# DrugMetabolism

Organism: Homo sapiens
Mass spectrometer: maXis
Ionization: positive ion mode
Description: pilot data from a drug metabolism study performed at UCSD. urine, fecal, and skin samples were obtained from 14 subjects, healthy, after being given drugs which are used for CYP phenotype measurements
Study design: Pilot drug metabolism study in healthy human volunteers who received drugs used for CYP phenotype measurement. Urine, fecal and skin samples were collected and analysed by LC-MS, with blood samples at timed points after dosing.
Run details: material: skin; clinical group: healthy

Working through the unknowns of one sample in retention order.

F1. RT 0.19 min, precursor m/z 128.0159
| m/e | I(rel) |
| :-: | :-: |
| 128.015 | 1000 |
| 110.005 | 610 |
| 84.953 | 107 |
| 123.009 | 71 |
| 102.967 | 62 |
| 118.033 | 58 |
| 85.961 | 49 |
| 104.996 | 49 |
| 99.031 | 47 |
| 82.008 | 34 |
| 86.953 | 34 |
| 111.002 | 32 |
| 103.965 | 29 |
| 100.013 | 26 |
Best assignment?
Likely formula C5H5NOS ([M+H]+, ion C5H6NOS+).
Chance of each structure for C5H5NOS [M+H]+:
0.31 Pyrithione, On1ccccc1=S
0.69 none of these
Peak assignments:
128.015 C5H6NOS+ (precursor)
110.005 C5H4NS+

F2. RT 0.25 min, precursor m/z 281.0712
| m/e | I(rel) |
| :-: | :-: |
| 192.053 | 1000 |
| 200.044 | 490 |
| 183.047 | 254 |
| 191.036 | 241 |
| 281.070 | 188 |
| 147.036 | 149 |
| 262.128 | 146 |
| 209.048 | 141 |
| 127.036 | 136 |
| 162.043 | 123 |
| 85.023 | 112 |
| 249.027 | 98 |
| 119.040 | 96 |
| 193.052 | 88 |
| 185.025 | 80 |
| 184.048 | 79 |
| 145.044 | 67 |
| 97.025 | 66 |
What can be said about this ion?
Likely calcium adduct ion: CaC12H17O5+.

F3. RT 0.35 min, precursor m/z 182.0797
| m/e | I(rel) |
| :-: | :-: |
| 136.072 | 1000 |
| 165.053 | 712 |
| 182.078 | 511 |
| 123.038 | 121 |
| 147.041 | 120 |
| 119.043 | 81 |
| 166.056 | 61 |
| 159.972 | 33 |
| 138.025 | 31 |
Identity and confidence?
Ion formula C9H12NO3+; adduct and structure open. A better scan would help confirm this.
